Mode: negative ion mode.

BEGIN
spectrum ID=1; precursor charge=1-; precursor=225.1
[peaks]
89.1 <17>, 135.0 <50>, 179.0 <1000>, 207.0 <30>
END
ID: Best ion formula, uncertain: C7H13O8-. This scan alone may not settle the call. RT 6.4 min. Energy setting: 35.

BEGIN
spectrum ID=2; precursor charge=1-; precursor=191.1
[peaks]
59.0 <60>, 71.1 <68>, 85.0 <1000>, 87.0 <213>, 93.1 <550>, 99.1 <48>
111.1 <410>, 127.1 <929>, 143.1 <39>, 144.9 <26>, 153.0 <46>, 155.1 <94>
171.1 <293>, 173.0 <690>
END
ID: Best ion formula, uncertain: C7H11O6-. This scan alone may not settle the call. RT 6.6 min. Energy setting: 35.

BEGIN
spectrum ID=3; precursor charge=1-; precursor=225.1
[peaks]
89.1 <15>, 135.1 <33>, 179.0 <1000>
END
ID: Best ion formula, uncertain: C7H13O8-. This scan alone may not settle the call. RT 6.4 min. Energy setting: 35.

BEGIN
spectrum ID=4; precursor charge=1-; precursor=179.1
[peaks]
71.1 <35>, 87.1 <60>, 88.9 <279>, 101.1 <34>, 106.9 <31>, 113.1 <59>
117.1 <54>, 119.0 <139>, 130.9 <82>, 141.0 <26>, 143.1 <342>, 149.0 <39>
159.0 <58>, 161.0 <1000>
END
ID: Best ion formula, uncertain: C6H11O6-. This scan alone may not settle the call. RT 6.1 min. Energy setting: 35.

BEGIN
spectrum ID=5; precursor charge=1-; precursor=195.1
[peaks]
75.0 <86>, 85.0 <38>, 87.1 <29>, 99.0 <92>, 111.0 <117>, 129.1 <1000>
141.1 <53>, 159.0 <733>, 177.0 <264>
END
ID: Best ion formula, uncertain: C6H11O7-. This scan alone may not settle the call. RT 6.1 min. Energy setting: 35.

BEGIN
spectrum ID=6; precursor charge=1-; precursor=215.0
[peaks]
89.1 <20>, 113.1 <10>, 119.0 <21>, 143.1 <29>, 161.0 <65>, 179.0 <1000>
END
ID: Best ion formula, uncertain: C6H12ClO6-. This scan alone may not settle the call. RT 6.2 min. Energy setting: 35.

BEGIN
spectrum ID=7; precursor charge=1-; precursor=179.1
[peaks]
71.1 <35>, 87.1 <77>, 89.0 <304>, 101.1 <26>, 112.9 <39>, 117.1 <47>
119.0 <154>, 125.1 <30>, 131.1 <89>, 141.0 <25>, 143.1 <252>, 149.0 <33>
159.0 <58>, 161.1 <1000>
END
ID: Best ion formula, uncertain: C6H11O6-. This scan alone may not settle the call. RT 6.2 min. Energy setting: 35.

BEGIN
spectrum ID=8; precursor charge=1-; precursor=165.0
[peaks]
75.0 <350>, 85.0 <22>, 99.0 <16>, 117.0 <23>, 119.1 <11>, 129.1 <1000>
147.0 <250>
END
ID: Best ion formula, uncertain: C5H9O6-. This scan alone may not settle the call. RT 6.4 min. Energy setting: 35.

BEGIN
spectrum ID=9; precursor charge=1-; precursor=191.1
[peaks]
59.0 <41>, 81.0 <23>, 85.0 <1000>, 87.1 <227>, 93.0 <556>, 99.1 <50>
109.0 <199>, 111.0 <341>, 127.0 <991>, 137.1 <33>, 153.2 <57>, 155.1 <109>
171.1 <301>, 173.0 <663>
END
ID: Best ion formula, uncertain: C7H11O6-. This scan alone may not settle the call. RT 6.7 min. Energy setting: 35.

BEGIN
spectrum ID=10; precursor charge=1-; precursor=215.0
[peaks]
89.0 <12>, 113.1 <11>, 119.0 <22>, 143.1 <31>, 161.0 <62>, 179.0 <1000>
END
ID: Likely inorganic or metal-containing ion. Confidence 0.65. RT 6.1 min. Energy setting: 35.

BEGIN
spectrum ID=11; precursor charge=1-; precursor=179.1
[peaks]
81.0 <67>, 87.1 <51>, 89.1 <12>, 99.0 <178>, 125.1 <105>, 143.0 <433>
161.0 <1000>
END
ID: Best ion formula, uncertain: C6H11O6-. RT 6.7 min. Energy setting: 35.

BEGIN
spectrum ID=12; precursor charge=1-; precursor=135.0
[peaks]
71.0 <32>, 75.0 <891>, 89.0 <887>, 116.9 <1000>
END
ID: Best ion formula, uncertain: C4H7O5-. This scan alone may not settle the call. RT 6.4 min. Energy setting: 35.

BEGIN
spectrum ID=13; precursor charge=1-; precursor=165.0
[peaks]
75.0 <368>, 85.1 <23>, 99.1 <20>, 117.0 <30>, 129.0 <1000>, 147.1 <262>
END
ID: Best ion formula, uncertain: C5H9O6-. This scan alone may not settle the call. RT 6.3 min. Energy setting: 35.

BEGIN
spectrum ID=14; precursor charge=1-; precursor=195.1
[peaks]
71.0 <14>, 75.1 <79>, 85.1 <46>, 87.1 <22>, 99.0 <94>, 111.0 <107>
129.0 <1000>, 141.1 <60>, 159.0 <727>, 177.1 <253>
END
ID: Best ion formula, uncertain: C6H11O7-. This scan alone may not settle the call. RT 6.1 min. Energy setting: 35.

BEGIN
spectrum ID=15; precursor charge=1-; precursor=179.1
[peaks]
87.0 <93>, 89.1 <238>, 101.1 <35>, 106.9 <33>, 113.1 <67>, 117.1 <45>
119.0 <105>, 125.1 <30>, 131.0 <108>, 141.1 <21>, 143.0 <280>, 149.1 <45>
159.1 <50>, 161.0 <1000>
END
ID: Best ion formula, uncertain: C6H11O6-. This ion alone may not settle the call. RT 6.3 min. Energy setting: 35.

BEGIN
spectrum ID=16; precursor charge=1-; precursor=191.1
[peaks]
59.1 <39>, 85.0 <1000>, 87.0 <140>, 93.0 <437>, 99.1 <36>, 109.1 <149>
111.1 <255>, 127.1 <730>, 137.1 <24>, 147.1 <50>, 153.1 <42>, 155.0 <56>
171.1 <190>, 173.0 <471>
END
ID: Best ion formula, uncertain: C7H11O6-. This scan alone may not settle the call. RT 6.6 min. Energy setting: 35.

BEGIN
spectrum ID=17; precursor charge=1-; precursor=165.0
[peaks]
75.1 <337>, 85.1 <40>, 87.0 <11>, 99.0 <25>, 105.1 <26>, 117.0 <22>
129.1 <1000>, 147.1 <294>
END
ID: Best ion formula, uncertain: C5H9O6-. RT 6.2 min. Energy setting: 35.

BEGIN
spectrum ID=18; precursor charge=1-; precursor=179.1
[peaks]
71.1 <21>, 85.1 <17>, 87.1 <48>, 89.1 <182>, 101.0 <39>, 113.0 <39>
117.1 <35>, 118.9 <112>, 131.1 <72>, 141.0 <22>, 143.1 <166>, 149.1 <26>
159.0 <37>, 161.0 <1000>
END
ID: Best ion formula, uncertain: C6H11O6-. This ion alone may not settle the call. RT 6.3 min. Energy setting: 35.

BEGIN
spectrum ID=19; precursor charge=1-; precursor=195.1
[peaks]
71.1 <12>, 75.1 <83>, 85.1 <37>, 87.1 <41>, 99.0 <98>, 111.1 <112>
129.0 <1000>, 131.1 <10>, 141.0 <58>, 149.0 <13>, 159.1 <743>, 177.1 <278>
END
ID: Best ion formula, uncertain: C6H11O7-. This scan alone may not settle the call. RT 6.2 min. Energy setting: 35.

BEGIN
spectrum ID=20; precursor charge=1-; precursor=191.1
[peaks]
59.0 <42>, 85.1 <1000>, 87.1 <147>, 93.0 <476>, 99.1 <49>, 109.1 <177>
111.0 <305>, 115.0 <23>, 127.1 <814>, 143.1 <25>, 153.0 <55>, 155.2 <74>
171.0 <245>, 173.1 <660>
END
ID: Best ion formula, uncertain: C7H11O6-. This scan alone may not settle the call. RT 6.6 min. Energy setting: 35.

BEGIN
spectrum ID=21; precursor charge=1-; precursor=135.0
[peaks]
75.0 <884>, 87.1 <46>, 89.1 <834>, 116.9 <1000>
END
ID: Best ion formula, uncertain: C4H7O5-. This scan alone may not settle the call. RT 6.4 min. Energy setting: 35.

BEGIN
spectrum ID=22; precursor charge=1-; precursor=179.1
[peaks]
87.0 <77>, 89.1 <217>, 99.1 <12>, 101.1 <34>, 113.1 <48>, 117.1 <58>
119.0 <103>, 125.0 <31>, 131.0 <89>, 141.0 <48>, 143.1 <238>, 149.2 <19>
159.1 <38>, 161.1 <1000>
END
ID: Best ion formula, uncertain: C6H11O6-. This scan alone may not settle the call. RT 6.2 min. Energy setting: 35.

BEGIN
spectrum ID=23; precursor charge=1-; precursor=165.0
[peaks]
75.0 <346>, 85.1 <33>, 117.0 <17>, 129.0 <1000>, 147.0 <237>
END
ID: Best ion formula, uncertain: C5H9O6-. This scan alone may not settle the call. RT 6.2 min. Energy setting: 35.

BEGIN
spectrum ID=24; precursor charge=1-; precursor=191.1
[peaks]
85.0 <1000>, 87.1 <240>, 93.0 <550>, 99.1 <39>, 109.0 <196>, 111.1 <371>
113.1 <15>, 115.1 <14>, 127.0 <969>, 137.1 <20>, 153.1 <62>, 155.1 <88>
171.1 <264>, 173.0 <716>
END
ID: Best ion formula, uncertain: C7H11O6-. This scan alone may not settle the call. RT 6.7 min. Energy setting: 35.

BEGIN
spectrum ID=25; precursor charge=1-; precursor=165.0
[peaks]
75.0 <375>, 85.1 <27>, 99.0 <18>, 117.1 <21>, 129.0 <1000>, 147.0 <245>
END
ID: Best ion formula, uncertain: C5H9O6-. This scan alone may not settle the call. RT 6.3 min. Energy setting: 35.

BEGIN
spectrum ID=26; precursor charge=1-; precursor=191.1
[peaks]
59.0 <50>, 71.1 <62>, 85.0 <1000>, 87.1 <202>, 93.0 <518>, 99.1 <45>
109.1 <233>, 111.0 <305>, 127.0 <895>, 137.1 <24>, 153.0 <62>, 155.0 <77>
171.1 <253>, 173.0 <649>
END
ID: Best ion formula, uncertain: C7H11O6-. This scan alone may not settle the call. RT 6.6 min. Energy setting: 35.

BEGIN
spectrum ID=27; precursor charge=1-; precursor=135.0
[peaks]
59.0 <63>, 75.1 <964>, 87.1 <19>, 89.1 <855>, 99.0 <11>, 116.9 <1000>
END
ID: Best ion formula, uncertain: C4H7O5-. RT 6.3 min. Energy setting: 35.

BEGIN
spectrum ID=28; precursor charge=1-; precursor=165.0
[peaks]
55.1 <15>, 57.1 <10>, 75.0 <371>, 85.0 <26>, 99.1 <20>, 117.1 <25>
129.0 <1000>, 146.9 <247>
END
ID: Best ion formula, uncertain: C5H9O6-. This scan alone may not settle the call. RT 6.3 min. Energy setting: 35.

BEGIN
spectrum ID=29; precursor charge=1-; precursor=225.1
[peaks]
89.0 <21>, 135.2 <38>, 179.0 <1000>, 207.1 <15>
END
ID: Best ion formula, uncertain: C7H13O8-. This scan alone may not settle the call. RT 6.4 min. Energy setting: 35.

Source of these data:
Listed for the study as a whole: Jatropha curcas, blank sample
MS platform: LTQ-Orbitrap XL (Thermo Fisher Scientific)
This injection: dev stage: stage 1 (female flower-buds); tissue: fruit; isolate: KDRI2022_SE15_JC0001
Title: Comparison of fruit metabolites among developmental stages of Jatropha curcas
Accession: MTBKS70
